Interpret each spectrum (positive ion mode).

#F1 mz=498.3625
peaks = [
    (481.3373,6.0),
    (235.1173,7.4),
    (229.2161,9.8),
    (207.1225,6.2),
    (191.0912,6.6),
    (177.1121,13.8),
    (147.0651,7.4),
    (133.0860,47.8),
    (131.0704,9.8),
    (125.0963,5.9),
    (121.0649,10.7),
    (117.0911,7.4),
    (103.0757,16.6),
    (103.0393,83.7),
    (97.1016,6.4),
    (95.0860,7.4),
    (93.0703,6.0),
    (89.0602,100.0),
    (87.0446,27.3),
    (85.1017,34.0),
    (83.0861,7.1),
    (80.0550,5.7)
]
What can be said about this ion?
Tentatively CCCCCCCCCCOCCOCCOCCOCCOCCOCCOCC(=O)O or a related isomer (C24H48O9, [M+NH4]+). Confidence 0.63. It comes off at 317 s.
Peak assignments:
481.3373 C24H49O9+ (NH3 lost)
235.1173 C10H19O6+
229.2161 C14H29O2+
207.1225 C9H19O5+
191.0912 C8H15O5+
177.1121 C8H17O4+
147.0651 C6H11O4+
131.0704 C6H11O3+
125.0963 C8H13O+
121.0649 C8H9O+
117.0911 C6H13O2+
103.0757 C5H11O2+
103.0393 C4H7O3+
97.1016 C7H13+
95.0860 C7H11+
93.0703 C7H9+
89.0602 C4H9O2+
87.0446 C4H7O2+
85.1017 C6H13+
83.0861 C6H11+
Ranked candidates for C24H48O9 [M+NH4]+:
CCCCCCCCCCOCCOCCOCCOCCOCCOCCOCC(=O)O (0.63)
something else (0.37)

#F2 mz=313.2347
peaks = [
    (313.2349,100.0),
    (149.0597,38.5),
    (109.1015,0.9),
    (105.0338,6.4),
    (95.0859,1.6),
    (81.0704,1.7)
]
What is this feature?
Composition C16H34NaO4+; not identified further. This ion alone may not settle the call. It comes off at 317 s.

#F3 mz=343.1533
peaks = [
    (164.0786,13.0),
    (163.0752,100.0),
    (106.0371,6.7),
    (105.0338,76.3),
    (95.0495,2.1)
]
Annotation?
Tentatively Di(propylene glycol) dibenzoate, CC(COCC(C)OC(=O)c1ccccc1)OC(=O)c1ccccc1 (C20H22O5, [M+H]+). Confidence 0.61. It comes off at 318 s.
Peak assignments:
163.0752 C10H11O2+ (C10H12O3 lost)
105.0338 C7H5O+
Ranked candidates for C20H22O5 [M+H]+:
Di(propylene glycol) dibenzoate, CC(COCC(C)OC(=O)c1ccccc1)OC(=O)c1ccccc1 (0.61)
2-(2-benzoyloxypropoxy)propyl benzoate, CC(COC(=O)c1ccccc1)OCC(C)OC(=O)c1ccccc1 (0.11)
3-(3-benzoyloxypropoxy)propyl benzoate, O=C(OCCCOCCCOC(=O)c1ccccc1)c1ccccc1 (0.10)
2-(1-benzoyloxypropan-2-yloxy)propyl benzoate, CC(COC(=O)c1ccccc1)OC(C)COC(=O)c1ccccc1 (0.09)
something else (0.09)

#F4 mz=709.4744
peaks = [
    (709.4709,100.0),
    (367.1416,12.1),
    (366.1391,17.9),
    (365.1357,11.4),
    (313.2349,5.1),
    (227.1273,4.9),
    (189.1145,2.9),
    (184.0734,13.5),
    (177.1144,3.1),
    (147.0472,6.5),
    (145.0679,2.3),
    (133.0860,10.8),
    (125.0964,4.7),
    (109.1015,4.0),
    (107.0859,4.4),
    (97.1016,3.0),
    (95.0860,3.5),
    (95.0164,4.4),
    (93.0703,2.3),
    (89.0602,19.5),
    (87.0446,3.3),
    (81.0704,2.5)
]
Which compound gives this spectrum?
Small ions: 125.0964 C8H13O+, 109.1015 C8H13+, 107.0859 C8H11+, 97.1016 C7H13+, 95.0860 C7H11+, 93.0703 C7H9+, 89.0602 C4H9O2+, 87.0446 C4H7O2+, 81.0704 C6H9+. Commonly read as 89.0602 (polyethylene glycol unit), though other structures fit. It comes off at 320 s.

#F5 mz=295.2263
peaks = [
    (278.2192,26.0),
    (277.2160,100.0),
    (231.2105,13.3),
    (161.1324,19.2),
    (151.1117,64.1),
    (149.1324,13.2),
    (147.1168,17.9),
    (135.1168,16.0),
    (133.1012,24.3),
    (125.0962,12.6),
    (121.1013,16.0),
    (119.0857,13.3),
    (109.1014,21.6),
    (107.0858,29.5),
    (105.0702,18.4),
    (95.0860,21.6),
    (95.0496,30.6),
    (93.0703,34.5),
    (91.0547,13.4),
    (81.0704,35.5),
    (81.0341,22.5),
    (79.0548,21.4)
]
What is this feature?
Tentatively the lipid FA 18:3;O (C18H30O3, [M+H]+). Confidence 0.55. It comes off at 321 s.
Peak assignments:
277.2160 C18H29O2+ (H2O lost)
231.2105 C17H27+ (CH2O2 + H2O lost)
161.1324 C12H17+ (C6H14O3 lost)
151.1117 C10H15O+ (C8H16O2 lost)
149.1324 C11H17+ (C7H14O3 lost)
147.1168 C11H15+ (C7H16O3 lost)
135.1168 C10H15+ (C8H16O3 lost)
125.0962 C8H13O+ (C10H18O2 lost)
121.1013 C9H13+ (C9H18O3 lost)
119.0857 C9H11+ (C9H20O3 lost)
109.1014 C8H13+ (C10H18O3 lost)
107.0858 C8H11+ (C10H20O3 lost)
105.0702 C8H9+ (C10H22O3 lost)
95.0860 C7H11+
95.0496 C6H7O+
93.0703 C7H9+
91.0547 C7H7+
81.0704 C6H9+
81.0341 C5H5O+
79.0548 C6H7+

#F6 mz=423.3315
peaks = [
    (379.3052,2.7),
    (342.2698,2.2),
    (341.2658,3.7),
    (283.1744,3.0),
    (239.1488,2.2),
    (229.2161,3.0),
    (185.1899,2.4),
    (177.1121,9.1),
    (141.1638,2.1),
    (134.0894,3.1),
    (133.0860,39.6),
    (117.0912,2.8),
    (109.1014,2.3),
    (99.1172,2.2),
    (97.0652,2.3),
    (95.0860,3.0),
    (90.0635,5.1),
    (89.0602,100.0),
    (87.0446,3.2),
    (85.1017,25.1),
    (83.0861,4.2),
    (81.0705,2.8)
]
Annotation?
Tentatively CCCCCCCCCCOCCOCCOCCOCCOCCOCCO or a related isomer (C22H46O7, [M+H]+). Confidence 0.62. It comes off at 321 s.
Peak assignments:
177.1121 C8H17O4+
89.0602 C4H9O2+
85.1017 C6H13+
83.0861 C6H11+
Ranked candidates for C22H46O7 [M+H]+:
CCCCCCCCCCOCCOCCOCCOCCOCCOCCO (0.62)
CCCCCC(CCC)COCCOCCOCCOCCOCCOCCO (0.05)
something else (0.33)

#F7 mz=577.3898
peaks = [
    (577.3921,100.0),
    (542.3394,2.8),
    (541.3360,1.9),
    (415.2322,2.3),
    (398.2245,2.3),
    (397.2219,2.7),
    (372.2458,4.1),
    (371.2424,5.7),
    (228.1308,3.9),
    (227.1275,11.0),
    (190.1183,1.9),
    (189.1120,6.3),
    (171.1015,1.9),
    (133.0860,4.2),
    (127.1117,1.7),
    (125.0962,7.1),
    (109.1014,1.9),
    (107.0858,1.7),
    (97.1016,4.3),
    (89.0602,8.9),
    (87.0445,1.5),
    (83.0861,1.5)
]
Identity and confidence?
Small ions: 125.0962 C8H13O+, 109.1014 C8H13+, 107.0858 C8H11+, 97.1016 C7H13+, 89.0602 C4H9O2+, 87.0445 C4H7O2+, 83.0861 C6H11+. Commonly read as 89.0602 (polyethylene glycol unit), though other structures fit. It comes off at 322 s.

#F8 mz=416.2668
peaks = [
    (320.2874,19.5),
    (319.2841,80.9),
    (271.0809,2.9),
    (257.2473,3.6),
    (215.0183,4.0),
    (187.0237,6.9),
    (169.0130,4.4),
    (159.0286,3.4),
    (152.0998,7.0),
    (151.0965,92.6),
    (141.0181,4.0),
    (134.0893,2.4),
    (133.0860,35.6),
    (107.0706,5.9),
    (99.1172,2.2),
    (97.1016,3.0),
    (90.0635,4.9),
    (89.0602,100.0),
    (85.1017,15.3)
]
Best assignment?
[M+NH4]+ of C18H38O7S; probably 2-[2-(2-dodecoxyethoxy)ethoxy]ethyl hydrogen sulfate, CCCCCCCCCCCCOCCOCCOCCOS(=O)(=O)O or a near isomer. Confidence 0.70. It comes off at 322 s.
Peak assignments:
319.2841 C18H39O4+ (H3NO3S lost)
151.0965 C6H15O4+
107.0706 C4H11O3+
89.0602 C4H9O2+
85.1017 C6H13+
Ranked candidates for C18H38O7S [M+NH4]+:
2-[2-(2-dodecoxyethoxy)ethoxy]ethyl hydrogen sulfate, CCCCCCCCCCCCOCCOCCOCCOS(=O)(=O)O (0.70)
something else (0.30)

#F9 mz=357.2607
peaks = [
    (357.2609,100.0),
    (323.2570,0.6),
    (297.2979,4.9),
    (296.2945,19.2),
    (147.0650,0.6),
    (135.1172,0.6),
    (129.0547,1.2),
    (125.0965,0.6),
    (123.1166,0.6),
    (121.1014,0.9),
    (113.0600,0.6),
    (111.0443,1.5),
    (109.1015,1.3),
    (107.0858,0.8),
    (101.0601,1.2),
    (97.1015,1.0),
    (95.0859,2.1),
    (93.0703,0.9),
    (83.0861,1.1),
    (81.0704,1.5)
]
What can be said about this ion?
Best ion formula, uncertain: C18H38NaO5+. It comes off at 322 s.

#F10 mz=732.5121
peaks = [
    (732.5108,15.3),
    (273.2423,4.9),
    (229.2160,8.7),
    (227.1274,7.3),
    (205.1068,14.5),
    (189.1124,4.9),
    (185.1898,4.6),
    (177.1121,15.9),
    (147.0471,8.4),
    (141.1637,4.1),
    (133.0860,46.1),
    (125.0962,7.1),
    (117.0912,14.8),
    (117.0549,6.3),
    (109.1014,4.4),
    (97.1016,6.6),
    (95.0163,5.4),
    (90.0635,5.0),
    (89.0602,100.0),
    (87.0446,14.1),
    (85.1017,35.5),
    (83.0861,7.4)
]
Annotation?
Best ion formula, uncertain: C35H74NO14+. Confidence 0.51. It comes off at 323 s.
Peak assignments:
732.5108 C35H74NO14+ precursor
273.2423 C16H33O3+
229.2160 C14H29O2+
227.1274 C12H19O4+
205.1068 C9H17O5+
189.1124 C9H17O4+
185.1898 C12H25O+
177.1121 C8H17O4+
141.1637 C10H21+
125.0962 C8H13O+
117.0912 C6H13O2+
117.0549 C5H9O3+
109.1014 C8H13+
97.1016 C7H13+
89.0602 C4H9O2+
87.0446 C4H7O2+
85.1017 C6H13+
83.0861 C6H11+
Ranked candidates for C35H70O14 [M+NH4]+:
CCCCCCCCCCOCCOCCOCCOCCOCCOCCOCCOCCOCCOCCOCCOCCC(=O)O (0.24)
CCCCCCCCCCOCCOCCOCCOCCOCCOCCOCCOCCOCCOCCOCCOCC(=O)OC (0.15)
something else (0.61)

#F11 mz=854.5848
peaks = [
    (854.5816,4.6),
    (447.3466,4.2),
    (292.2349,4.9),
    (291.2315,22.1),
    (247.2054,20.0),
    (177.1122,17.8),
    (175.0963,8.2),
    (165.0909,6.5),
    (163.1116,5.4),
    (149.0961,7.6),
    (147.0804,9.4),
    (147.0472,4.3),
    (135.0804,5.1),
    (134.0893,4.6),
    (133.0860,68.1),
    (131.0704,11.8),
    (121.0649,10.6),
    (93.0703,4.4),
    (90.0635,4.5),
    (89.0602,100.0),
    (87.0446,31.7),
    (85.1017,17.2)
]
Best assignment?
Tentatively CCCCCCCCCc1ccc(OCCOCCOCCOCCOCCOCCOCCOCCOCCOCCOCCOCCOCCOCCO)cc1 or a related isomer (C43H80O15, [M+NH4]+). Confidence 0.52. It comes off at 323 s.
Peak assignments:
854.5816 C43H84NO15+ precursor
447.3466 C28H47O4+
291.2315 C19H31O2+
247.2054 C17H27O+
177.1122 C8H17O4+
175.0963 C8H15O4+
165.0909 C10H13O2+
163.1116 C11H15O+
149.0961 C10H13O+
147.0804 C10H11O+
135.0804 C9H11O+
131.0704 C6H11O3+
121.0649 C8H9O+
93.0703 C7H9+
89.0602 C4H9O2+
87.0446 C4H7O2+
85.1017 C6H13+
Ranked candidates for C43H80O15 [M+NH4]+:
CCCCCCCCCc1ccc(OCCOCCOCCOCCOCCOCCOCCOCCOCCOCCOCCOCCOCCOCCO)cc1 (0.33)
CCC(C)CCC(CC)c1ccc(OCCOCCOCCOCCOCCOCCOCCOCCOCCOCCOCCOCCOCCOCCO)cc1 (0.06)
CCCCCCC(C)(C)c1ccc(OCCOCCOCCOCCOCCOCCOCCOCCOCCOCCOCCOCCOCCOCCO)cc1 (0.04)
something else (0.57)

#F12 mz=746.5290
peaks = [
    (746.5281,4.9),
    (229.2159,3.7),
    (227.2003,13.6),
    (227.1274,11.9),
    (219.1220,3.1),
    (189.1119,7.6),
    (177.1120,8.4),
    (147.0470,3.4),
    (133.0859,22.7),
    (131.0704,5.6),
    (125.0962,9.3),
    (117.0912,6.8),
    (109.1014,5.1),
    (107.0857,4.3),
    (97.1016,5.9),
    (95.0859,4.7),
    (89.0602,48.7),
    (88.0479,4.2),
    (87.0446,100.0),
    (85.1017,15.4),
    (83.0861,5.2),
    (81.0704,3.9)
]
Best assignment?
C36H76NO14+; most likely C36H72O14 as [M+NH4]+. No structure assigned. A better scan would help confirm this. Confidence 0.73. It comes off at 323 s.
Peak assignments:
746.5281 C36H76NO14+ precursor
227.2003 C14H27O2+
227.1274 C12H19O4+
189.1119 C9H17O4+
177.1120 C8H17O4+
131.0704 C6H11O3+
125.0962 C8H13O+
117.0912 C6H13O2+
109.1014 C8H13+
107.0857 C8H11+
97.1016 C7H13+
95.0859 C7H11+
89.0602 C4H9O2+
87.0446 C4H7O2+
85.1017 C6H13+
83.0861 C6H11+
Ranked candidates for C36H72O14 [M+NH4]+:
CCCCCCCCCCCC(=O)OCCOCCOCCOCCOCCOCCOCCOCCOCCOCCOCCOCCO (0.50)
something else (0.50)

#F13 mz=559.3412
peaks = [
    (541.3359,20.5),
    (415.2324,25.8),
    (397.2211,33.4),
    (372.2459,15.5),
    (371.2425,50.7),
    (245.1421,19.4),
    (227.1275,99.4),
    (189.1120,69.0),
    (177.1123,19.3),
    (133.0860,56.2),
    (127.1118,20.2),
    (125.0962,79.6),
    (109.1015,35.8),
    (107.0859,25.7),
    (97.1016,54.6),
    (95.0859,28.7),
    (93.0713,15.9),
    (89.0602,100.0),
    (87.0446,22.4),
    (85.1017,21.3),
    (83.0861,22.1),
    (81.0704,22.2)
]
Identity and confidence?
Small ions: 125.0962 C8H13O+, 109.1015 C8H13+, 107.0859 C8H11+, 97.1016 C7H13+, 95.0859 C7H11+, 89.0602 C4H9O2+, 87.0446 C4H7O2+, 85.1017 C6H13+, 83.0861 C6H11+, 81.0704 C6H9+. Commonly read as 89.0602 (polyethylene glycol unit), though other structures fit. It comes off at 324 s.

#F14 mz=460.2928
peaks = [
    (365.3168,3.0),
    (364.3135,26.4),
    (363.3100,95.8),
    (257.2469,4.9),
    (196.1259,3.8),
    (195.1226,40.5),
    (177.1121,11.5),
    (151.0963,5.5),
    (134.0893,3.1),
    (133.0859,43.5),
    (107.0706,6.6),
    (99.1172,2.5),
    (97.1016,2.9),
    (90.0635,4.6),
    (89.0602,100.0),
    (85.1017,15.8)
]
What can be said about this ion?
[M+NH4]+ of C20H42O8S; probably CCCCCCCCCCCCOCCOCCOCCOCCOS(=O)(=O)O or a near isomer. Confidence 0.75. It comes off at 324 s.
Peak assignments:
363.3100 C20H43O5+ (H3NO3S lost)
257.2469 C16H33O2+
195.1226 C8H19O5+
177.1121 C8H17O4+
151.0963 C6H15O4+
107.0706 C4H11O3+
89.0602 C4H9O2+
85.1017 C6H13+
Ranked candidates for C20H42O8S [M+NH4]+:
CCCCCCCCCCCCOCCOCCOCCOCCOS(=O)(=O)O (0.75)
something else (0.25)

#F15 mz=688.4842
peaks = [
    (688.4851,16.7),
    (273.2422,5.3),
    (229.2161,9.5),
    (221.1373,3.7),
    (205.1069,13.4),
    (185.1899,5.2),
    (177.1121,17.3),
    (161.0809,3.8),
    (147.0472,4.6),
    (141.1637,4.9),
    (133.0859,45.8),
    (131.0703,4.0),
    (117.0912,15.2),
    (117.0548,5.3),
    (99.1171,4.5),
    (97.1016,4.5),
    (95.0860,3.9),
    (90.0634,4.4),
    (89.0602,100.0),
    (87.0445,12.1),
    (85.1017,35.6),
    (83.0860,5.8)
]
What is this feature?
C33H70NO13+; most likely C33H66O13 as [M+NH4]+. No structure assigned. Confidence 0.77. It comes off at 324 s.
Peak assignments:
688.4851 C33H70NO13+ precursor
273.2422 C16H33O3+
229.2161 C14H29O2+
205.1069 C9H17O5+
185.1899 C12H25O+
177.1121 C8H17O4+
141.1637 C10H21+
117.0912 C6H13O2+
117.0548 C5H9O3+
99.1171 C7H15+
97.1016 C7H13+
89.0602 C4H9O2+
87.0445 C4H7O2+
85.1017 C6H13+
83.0860 C6H11+
Ranked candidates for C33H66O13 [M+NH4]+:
CCCCCCCCCCOCCOCCOCCOCCOCCOCCOCCOCCOCCOCCOCCC(=O)O (0.34)
CCCCCCCCCCOCCOCCOCCOCCOCCOCCOCCOCCOCCOCCOCC(=O)OC (0.13)
something else (0.53)

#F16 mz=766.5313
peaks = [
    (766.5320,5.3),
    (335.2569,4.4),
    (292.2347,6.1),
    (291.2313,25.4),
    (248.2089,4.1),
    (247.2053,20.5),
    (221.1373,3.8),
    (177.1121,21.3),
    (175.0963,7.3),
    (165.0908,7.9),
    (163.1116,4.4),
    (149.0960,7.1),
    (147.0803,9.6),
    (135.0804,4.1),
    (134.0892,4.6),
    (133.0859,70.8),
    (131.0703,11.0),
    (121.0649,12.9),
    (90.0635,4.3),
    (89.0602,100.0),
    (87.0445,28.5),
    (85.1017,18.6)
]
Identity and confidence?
Tentatively CCCCCCCCCc1ccc(OCCOCCOCCOCCOCCOCCOCCOCCOCCOCCOCCOCCO)cc1 or a related isomer (C39H72O13, [M+NH4]+). Confidence 0.52. It comes off at 324 s.
Peak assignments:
766.5320 C39H76NO13+ precursor
335.2569 C21H35O3+
291.2313 C19H31O2+
247.2053 C17H27O+
177.1121 C8H17O4+
175.0963 C8H15O4+
165.0908 C10H13O2+
163.1116 C11H15O+
149.0960 C10H13O+
147.0803 C10H11O+
135.0804 C9H11O+
131.0703 C6H11O3+
121.0649 C8H9O+
89.0602 C4H9O2+
87.0445 C4H7O2+
85.1017 C6H13+
Ranked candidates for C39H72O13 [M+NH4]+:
CCCCCCCCCc1ccc(OCCOCCOCCOCCOCCOCCOCCOCCOCCOCCOCCOCCO)cc1 (0.33)
CCCCCCC(C)(C)c1ccc(OCCOCCOCCOCCOCCOCCOCCOCCOCCOCCOCCOCCO)cc1 (0.04)
something else (0.63)

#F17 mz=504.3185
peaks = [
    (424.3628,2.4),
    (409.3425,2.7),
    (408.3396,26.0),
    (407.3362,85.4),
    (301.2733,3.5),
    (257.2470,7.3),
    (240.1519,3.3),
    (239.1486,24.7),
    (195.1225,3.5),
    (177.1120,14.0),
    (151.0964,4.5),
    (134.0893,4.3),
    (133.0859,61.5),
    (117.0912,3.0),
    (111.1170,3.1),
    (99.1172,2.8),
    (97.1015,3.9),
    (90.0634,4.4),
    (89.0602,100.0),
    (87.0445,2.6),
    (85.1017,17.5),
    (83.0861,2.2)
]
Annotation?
[M+NH4]+ of C22H46O9S; probably C12-alkyl-5-ethoxy-sulfate, CCCCCCCCCCCCOCCOCCOCCOCCOCCOS(=O)(=O)O or a near isomer. Class: Organic sulfuric acids and derivatives. Confidence 0.74. It comes off at 325 s.
Peak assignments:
407.3362 C22H47O6+ (H3NO3S lost)
257.2470 C16H33O2+
239.1486 C10H23O6+
177.1120 C8H17O4+
151.0964 C6H15O4+
89.0602 C4H9O2+
85.1017 C6H13+
Ranked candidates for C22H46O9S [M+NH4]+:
C12-alkyl-5-ethoxy-sulfate, CCCCCCCCCCCCOCCOCCOCCOCCOCCOS(=O)(=O)O (0.74)
something else (0.26)

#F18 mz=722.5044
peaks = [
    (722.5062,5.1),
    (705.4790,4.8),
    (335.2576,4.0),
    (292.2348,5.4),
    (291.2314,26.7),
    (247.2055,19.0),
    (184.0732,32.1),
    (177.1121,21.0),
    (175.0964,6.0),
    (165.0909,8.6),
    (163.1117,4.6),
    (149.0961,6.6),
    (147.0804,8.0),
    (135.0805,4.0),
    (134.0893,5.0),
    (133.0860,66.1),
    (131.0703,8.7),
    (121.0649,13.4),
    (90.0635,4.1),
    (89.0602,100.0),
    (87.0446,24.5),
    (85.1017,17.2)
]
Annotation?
Small ions: 121.0649 C8H9O+, 89.0602 C4H9O2+, 87.0446 C4H7O2+, 85.1017 C6H13+. Commonly read as 89.0602 (polyethylene glycol unit), though other structures fit. It comes off at 325 s.

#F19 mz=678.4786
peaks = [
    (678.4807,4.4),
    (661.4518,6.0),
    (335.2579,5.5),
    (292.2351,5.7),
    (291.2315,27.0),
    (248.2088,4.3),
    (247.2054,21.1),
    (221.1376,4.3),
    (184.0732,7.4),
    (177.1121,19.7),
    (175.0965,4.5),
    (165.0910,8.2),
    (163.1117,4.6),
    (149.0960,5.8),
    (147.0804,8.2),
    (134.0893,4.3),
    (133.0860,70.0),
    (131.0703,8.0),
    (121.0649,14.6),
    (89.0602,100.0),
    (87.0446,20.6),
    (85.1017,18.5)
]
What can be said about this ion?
Tentatively CCCCCCCCCc1ccc(OCCOCCOCCOCCOCCOCCOCCOCCOCCOCCO)cc1 or a related isomer (C35H64O11, [M+NH4]+). Confidence 0.52. It comes off at 325 s.
Peak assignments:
678.4807 C35H68NO11+ precursor
661.4518 C35H65O11+ (NH3 lost)
335.2579 C21H35O3+
291.2315 C19H31O2+
247.2054 C17H27O+
221.1376 C10H21O5+
177.1121 C8H17O4+
175.0965 C8H15O4+
165.0910 C10H13O2+
163.1117 C11H15O+
149.0960 C10H13O+
147.0804 C10H11O+
131.0703 C6H11O3+
121.0649 C8H9O+
89.0602 C4H9O2+
87.0446 C4H7O2+
85.1017 C6H13+
Ranked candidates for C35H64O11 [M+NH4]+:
CCCCCCCCCc1ccc(OCCOCCOCCOCCOCCOCCOCCOCCOCCOCCO)cc1 (0.18)
CCCCCCC(C)(C)c1ccc(OCCOCCOCCOCCOCCOCCOCCOCCOCCOCCO)cc1 (0.14)
CC(C)CC(C)CC(C)c1ccc(OCCOCCOCCOCCOCCOCCOCCOCCOCCOCCO)cc1 (0.06)
something else (0.62)

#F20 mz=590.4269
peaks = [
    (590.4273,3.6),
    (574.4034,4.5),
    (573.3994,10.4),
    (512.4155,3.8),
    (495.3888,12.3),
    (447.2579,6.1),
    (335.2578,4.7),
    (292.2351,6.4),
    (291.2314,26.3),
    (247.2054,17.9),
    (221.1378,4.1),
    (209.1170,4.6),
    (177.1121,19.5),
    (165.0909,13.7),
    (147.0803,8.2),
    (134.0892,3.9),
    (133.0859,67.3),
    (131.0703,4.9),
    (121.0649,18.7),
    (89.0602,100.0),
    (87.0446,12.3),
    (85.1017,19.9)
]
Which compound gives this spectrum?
Tentatively CCCCCCCCCc1ccc(OCCOCCOCCOCCOCCOCCOCCOCCO)cc1 or a related isomer (C31H56O9, [M+NH4]+). Confidence 0.51. It comes off at 326 s.
Peak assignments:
590.4273 C31H60NO9+ precursor
573.3994 C31H57O9+ (NH3 lost)
495.3888 C26H55O8+ (C5H5NO lost)
447.2579 C22H39O9+ (C9H21N lost)
291.2314 C19H31O2+
247.2054 C17H27O+
209.1170 C12H17O3+
165.0909 C10H13O2+
147.0803 C10H11O+
131.0703 C6H11O3+
121.0649 C8H9O+
87.0446 C4H7O2+
85.1017 C6H13+
Ranked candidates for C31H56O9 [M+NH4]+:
CCCCCCCCCc1ccc(OCCOCCOCCOCCOCCOCCOCCOCCO)cc1 (0.34)
CCCCCCCCCc1ccccc1OCCOCCOCCOCCOCCOCCOCCOCCO (0.07)
CCCCCCC(C)(C)c1ccc(OCCOCCOCCOCCOCCOCCOCCOCCO)cc1 (0.04)
something else (0.55)

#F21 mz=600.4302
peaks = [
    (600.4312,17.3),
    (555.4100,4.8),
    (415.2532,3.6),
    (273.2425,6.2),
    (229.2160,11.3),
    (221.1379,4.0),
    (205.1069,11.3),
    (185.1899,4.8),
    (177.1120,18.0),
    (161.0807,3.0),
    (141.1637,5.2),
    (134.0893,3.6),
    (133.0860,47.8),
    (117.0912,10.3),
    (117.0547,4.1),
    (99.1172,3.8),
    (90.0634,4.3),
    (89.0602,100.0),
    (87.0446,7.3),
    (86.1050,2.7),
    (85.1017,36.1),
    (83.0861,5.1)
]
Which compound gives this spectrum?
Small ions: 141.1637 C10H21+, 117.0912 C6H13O2+, 89.0602 C4H9O2+, 87.0446 C4H7O2+, 85.1017 C6H13+, 83.0861 C6H11+. Commonly read as 89.0602 (polyethylene glycol unit), though other structures fit. Tentative formulas, best first: C29H62NO11+, score 0.10. It comes off at 326 s.

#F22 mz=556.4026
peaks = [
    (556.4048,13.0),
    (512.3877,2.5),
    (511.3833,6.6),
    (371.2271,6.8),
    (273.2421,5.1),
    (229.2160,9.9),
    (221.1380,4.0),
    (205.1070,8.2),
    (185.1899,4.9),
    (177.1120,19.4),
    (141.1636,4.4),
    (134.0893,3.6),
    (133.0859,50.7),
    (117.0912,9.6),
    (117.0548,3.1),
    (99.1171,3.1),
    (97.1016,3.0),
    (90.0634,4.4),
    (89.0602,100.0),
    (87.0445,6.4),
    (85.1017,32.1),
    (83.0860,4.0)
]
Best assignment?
Small ions: 117.0912 C6H13O2+, 89.0602 C4H9O2+, 87.0445 C4H7O2+, 85.1017 C6H13+. Commonly read as 89.0602 (polyethylene glycol unit), though other structures fit. It comes off at 326 s.

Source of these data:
Source given for the study: environmental samples
Mass spectrometer: Q-Exactive
Preparation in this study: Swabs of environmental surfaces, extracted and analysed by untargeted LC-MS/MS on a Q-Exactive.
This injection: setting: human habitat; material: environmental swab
Project: MS Human Habitat Group 2
